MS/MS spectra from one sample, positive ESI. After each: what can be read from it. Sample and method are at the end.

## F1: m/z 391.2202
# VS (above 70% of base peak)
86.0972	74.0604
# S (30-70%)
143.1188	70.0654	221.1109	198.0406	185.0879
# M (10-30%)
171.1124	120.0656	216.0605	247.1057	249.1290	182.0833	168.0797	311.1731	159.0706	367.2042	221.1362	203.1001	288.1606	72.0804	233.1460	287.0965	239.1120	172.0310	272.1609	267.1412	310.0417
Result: Low-mass fragments fit 143.1188 C7H15N2O+, 120.0656 C4H10NO3+, 86.0972 C5H12N+, 74.0604 C3H8NO+, 72.0804 C4H10N+, 70.0654 C4H8N+. Possible markers: 70.0654 (proline immonium).

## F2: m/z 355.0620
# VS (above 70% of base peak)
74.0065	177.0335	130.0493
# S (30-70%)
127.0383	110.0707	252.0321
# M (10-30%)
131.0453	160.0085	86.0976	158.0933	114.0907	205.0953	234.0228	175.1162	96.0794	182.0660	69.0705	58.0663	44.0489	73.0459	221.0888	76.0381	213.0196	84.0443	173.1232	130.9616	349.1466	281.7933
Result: Low-mass fragments fit 130.0493 C5H8NO3+, 84.0443 C4H6NO+, 76.0381 C2H6NO2+, 69.0705 C5H9+, 58.0663 C3H8N+, 44.0489 C2H6N+.

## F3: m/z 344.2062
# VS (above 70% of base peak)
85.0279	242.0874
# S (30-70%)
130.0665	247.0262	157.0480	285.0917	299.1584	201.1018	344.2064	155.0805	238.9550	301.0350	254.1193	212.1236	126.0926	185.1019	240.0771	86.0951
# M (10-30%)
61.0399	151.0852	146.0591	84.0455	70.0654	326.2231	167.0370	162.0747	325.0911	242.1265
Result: Best ion formula, uncertain: C17H30NO6+. The call may need more than this one scan. Some main peaks are unassigned, so the spectrum may be mixed.

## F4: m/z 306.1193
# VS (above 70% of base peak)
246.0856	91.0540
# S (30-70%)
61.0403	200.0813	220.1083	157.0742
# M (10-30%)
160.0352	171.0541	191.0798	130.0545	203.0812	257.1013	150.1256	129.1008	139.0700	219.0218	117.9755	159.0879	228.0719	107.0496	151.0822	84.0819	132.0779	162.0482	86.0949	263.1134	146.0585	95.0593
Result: Mass differences fit HNCO to 263.1134, C6H6 to 228.0719. Low-mass fragments fit 107.0496 C7H7O+, 91.0540 C7H7+, 84.0819 C5H10N+. Possible markers: 91.0540 (benzyl or tropylium).

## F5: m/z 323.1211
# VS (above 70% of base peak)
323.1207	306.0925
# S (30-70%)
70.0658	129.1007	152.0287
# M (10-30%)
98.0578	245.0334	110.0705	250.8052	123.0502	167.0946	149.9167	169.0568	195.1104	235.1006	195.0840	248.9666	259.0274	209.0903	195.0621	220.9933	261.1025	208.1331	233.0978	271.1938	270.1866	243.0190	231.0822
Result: Mass differences fit NH3 to 306.0925. Low-mass fragments fit 70.0658 C4H8N+. Possible markers: 70.0658 (proline immonium).

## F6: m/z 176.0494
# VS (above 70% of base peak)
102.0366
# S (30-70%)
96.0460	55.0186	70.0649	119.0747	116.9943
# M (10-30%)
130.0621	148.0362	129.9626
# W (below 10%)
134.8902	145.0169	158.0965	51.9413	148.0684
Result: Low-mass fragments fit 70.0649 C4H8N+, 55.0186 C3H3O+. Possible markers: 70.0649 (proline immonium).

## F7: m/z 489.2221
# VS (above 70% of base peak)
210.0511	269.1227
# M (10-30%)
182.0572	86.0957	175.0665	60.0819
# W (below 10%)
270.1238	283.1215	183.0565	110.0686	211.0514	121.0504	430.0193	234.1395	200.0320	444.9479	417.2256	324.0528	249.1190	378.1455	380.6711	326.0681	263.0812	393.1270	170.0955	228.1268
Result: Low-mass fragments fit 86.0957 C5H12N+, 60.0819 C3H10N+.

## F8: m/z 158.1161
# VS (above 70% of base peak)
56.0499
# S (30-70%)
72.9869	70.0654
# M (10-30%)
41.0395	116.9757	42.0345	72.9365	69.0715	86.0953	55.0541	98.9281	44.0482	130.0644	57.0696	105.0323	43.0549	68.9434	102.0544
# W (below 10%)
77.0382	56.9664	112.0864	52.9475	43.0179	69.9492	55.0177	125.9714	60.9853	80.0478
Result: Mass differences fit C4H8 to 102.0544. Low-mass fragments fit 102.0544 C4H8NO2+, 86.0953 C5H12N+, 70.0654 C4H8N+, 57.0696 C4H9+, 56.0499 C3H6N+, 55.0541 C4H7+, 55.0177 C3H3O+, 44.0482 C2H6N+, 43.0179 C2H3O+. Possible markers: 86.0953 (leucine or isoleucine immonium), 70.0654 (proline immonium).

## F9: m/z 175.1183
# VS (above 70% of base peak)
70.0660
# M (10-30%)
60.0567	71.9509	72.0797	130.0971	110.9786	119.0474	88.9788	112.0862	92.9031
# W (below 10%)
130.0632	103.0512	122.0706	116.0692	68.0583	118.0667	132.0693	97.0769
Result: Tentatively Arginine, NC(N)=NCCCC(N)C(=O)O or a related isomer (C6H14N4O2, [M+H]+). Likely class: Carboxylic acids and derivatives.
Possible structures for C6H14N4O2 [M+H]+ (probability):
- 44% Arginine, NC(N)=NCCCC(N)C(=O)O
- 56% not listed
Peaks:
- 70.0660 = C4H8N+ (loss of C2H7N3O2)
- 72.0797 = C4H10N+ (loss of C2H5N3O2)
- 97.0769 = C5H9N2+ (loss of CH6N2O2)
- 103.0512 = C3H7N2O2+ (loss of C3H8N2)
- 112.0862 = C5H10N3+ (loss of CH5NO2)
- 122.0706 = C6H8N3+ (loss of 2 H2O + NH3)
- 130.0971 = C5H12N3O+ (loss of CH3NO)

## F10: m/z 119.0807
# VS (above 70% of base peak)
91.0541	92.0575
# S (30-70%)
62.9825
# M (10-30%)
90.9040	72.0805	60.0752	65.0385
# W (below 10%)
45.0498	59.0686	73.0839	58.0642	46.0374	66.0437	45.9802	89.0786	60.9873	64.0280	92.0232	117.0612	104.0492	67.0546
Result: Low-mass fragments fit 72.0805 C4H10N+, 58.0642 C3H8N+.

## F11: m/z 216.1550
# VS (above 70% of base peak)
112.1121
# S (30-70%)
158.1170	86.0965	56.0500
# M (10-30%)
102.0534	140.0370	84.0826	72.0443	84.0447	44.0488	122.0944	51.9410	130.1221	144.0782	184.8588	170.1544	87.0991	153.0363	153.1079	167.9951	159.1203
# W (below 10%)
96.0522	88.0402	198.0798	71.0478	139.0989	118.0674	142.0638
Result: Low-mass fragments fit 86.0965 C5H12N+, 56.0500 C3H6N+. Possible markers: 86.0965 (leucine or isoleucine immonium).

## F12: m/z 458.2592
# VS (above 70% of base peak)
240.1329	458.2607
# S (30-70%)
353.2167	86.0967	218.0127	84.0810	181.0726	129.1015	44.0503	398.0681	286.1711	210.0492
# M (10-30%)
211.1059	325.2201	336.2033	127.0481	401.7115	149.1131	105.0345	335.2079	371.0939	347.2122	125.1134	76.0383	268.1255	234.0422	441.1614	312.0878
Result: Low-mass fragments fit 86.0967 C5H12N+, 84.0810 C5H10N+, 76.0383 C2H6NO2+, 44.0503 C2H6N+. Possible markers: 86.0967 (leucine or isoleucine immonium), 84.0810 (lysine or pipecolate immonium).

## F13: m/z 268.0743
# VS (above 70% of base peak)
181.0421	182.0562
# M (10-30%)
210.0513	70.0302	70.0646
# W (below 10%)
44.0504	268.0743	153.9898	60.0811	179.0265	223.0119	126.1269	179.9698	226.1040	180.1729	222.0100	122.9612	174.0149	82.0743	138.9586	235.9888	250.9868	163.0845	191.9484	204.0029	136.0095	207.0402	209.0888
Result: Low-mass fragments fit 70.0646 C4H8N+, 60.0811 C3H10N+, 44.0504 C2H6N+. Ranked ion formulas (unconfirmed): C12H15NO4P+, score 0.38.

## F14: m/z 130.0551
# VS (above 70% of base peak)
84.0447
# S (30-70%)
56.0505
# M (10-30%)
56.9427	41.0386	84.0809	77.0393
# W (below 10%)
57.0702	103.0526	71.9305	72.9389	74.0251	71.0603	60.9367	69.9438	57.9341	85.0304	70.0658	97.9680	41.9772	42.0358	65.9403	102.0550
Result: Low-mass fragments fit 84.0809 C5H10N+, 57.0702 C4H9+, 56.0505 C3H6N+. Possible markers: 84.0809 (lysine or pipecolate immonium).

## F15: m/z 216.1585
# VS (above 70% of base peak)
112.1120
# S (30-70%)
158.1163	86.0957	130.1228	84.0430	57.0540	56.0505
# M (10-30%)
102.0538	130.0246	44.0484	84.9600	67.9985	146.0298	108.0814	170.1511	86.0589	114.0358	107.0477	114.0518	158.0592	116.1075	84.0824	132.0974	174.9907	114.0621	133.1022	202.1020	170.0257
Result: Best ion formula, uncertain: C11H22NO3+.

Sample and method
Organism or sample type: Homo sapiens
Mass spectrometer: 6545 Q-TOF LC/MS
Project: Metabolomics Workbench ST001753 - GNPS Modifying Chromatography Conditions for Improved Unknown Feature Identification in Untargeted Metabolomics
